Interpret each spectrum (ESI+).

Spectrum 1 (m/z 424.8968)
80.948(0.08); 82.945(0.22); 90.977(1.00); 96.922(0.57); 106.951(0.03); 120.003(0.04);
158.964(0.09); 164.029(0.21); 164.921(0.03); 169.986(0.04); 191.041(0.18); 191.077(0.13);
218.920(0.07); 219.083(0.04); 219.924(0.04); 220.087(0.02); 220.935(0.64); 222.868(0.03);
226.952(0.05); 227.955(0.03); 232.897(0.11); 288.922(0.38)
Likely inorganic or metal-containing ion. It comes off at 0.2 min.

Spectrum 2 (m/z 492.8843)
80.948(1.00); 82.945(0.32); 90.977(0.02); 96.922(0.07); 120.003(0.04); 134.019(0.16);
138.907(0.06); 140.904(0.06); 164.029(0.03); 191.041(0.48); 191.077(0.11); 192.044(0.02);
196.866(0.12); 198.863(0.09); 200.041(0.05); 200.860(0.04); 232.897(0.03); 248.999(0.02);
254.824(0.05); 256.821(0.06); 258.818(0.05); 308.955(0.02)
Likely inorganic or metal-containing ion. It comes off at 0.2 min.

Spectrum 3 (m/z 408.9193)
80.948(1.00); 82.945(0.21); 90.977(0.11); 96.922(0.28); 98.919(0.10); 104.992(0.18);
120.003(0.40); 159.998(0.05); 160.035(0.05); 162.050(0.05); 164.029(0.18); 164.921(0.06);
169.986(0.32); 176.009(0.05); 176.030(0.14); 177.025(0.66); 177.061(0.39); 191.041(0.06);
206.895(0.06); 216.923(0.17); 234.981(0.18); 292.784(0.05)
Likely inorganic or metal-containing ion. A better scan would help confirm this. It comes off at 0.2 min.

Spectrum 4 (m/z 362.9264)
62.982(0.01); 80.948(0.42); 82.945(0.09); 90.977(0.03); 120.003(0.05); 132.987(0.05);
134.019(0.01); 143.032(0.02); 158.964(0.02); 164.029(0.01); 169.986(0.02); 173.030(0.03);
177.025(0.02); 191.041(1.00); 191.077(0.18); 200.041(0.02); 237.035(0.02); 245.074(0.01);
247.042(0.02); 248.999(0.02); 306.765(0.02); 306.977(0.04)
Likely inorganic or metal-containing ion. A better scan would help confirm this. It comes off at 0.2 min.

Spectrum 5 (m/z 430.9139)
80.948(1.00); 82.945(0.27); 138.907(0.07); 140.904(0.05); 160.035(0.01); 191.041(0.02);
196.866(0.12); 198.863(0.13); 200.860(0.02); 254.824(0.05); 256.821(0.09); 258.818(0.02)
Likely inorganic or metal-containing ion. It comes off at 0.2 min.

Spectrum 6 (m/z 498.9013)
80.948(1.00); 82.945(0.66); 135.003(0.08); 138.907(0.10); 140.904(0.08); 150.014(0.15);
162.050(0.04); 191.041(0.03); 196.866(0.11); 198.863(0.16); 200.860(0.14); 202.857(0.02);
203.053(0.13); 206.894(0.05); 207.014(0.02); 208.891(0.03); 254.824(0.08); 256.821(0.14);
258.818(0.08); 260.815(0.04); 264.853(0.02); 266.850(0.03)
Likely inorganic or metal-containing ion. It comes off at 0.3 min.

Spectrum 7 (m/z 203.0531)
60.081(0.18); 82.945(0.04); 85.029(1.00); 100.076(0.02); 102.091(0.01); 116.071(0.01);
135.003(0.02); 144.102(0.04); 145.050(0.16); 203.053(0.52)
Ion formula probably C6H12NaO6+. It comes off at 0.3 min.
Peak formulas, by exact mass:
85.029: C4H5O2+ (loss of C2H7NaO4)
145.050: C6H9O4+ (loss of H3NaO2)
203.053: C6H12NaO6+ precursor

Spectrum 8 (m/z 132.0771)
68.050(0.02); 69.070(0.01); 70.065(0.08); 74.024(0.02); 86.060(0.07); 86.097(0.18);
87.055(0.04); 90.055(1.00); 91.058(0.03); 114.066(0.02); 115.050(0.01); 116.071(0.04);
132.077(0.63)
Likely Creatine, CN(CC(=O)O)C(=N)N (C4H9N3O2, [M+H]+). Class: Carboxylic acids and derivatives. It comes off at 0.3 min.
Possible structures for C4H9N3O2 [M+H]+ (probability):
Creatine, CN(CC(=O)O)C(=N)N 0.89
other 0.11
Peak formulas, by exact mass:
87.055: C3H7N2O+ (loss of CH3NO)
90.055: C3H8NO2+ (loss of CH2N2)
132.077: C4H10N3O2+ precursor

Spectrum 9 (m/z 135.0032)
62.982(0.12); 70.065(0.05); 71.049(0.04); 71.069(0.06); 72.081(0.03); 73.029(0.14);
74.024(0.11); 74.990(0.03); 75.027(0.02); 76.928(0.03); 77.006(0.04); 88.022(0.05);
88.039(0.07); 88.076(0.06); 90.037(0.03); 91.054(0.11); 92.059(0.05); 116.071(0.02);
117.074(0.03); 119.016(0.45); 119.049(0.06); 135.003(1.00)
No confident match or formula. It comes off at 0.3 min.

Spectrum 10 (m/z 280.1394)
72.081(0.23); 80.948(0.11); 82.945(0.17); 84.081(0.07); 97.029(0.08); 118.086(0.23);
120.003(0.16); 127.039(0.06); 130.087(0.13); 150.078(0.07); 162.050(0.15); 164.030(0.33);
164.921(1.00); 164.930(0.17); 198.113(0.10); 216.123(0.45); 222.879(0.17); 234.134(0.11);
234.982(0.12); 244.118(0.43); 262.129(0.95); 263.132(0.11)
Likely formula C11H21NO7 ([M+H]+, ion C11H22NO7+). Class: Carboxylic acids and derivatives. It comes off at 0.3 min.
Possible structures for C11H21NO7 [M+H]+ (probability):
N-(1-deoxy-fructopyranos-1-yl)-valine betaine, CC(C)C(NCC1(O)OCC(O)C(O)C1O)C(=O)O 0.16
N-(1-Deoxy-1-fructosyl)valine, CC(C)C(NCC1(O)OC(CO)C(O)C1O)C(=O)O 0.13
CC(C)C(NCC(=O)C(O)C(O)C(O)CO)C(=O)O 0.11
other 0.60
Peak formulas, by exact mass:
72.081: C4H10N+
84.081: C5H10N+ (loss of C6H12O7)
97.029: C5H5O2+ (loss of C6H17NO5)
118.086: C5H12NO2+ (loss of C6H10O5)
127.039: C6H7O3+ (loss of C5H15NO4)
130.087: C6H12NO2+ (loss of C5H10O5)
198.113: C10H16NO3+ (loss of CH6O4)
216.123: C10H18NO4+ (loss of CH2O2 + H2O)
234.134: C10H20NO5+ (loss of CH2O2)
244.118: C11H18NO5+ (loss of 2 H2O)
262.129: C11H20NO6+ (loss of H2O)

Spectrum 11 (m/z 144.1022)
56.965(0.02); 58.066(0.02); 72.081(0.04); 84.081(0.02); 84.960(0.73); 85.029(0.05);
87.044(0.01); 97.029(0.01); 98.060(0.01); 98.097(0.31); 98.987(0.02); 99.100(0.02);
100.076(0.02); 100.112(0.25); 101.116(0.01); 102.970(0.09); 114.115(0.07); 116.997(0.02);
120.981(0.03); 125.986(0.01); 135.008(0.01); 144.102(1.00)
The ion is C7H14NO2+. It comes off at 0.3 min.

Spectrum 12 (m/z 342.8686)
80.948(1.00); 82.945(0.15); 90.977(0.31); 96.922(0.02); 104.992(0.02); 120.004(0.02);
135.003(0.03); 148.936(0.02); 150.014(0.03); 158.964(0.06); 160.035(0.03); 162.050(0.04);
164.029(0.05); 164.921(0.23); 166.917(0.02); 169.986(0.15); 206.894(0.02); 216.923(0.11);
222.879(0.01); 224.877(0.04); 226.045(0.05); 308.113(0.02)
Likely inorganic or metal-containing ion. It comes off at 0.3 min.

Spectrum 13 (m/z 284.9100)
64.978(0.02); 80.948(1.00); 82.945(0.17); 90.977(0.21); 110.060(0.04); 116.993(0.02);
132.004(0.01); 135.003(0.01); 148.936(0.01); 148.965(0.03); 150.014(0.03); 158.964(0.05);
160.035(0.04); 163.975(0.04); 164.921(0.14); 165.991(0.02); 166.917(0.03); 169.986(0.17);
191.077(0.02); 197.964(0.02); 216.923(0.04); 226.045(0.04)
Likely inorganic or metal-containing ion. It comes off at 0.3 min.

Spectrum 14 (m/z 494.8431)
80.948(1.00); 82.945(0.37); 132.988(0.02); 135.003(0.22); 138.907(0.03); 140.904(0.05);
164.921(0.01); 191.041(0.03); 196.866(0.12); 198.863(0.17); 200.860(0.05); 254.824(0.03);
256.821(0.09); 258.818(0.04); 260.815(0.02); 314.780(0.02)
Likely inorganic or metal-containing ion. It comes off at 0.3 min.

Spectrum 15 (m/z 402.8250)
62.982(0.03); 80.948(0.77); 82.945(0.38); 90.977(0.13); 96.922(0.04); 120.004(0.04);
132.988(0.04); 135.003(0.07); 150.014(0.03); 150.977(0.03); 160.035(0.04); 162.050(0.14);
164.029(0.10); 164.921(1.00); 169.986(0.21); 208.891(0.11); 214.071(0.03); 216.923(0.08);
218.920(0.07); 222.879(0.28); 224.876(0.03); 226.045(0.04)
Likely inorganic or metal-containing ion. It comes off at 0.3 min.

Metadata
Species: Homo sapiens
Mass spectrometer: Q Exactive
This injection: material: serum
Dataset: U19 T1000 Serum Untargeted Metabolomics
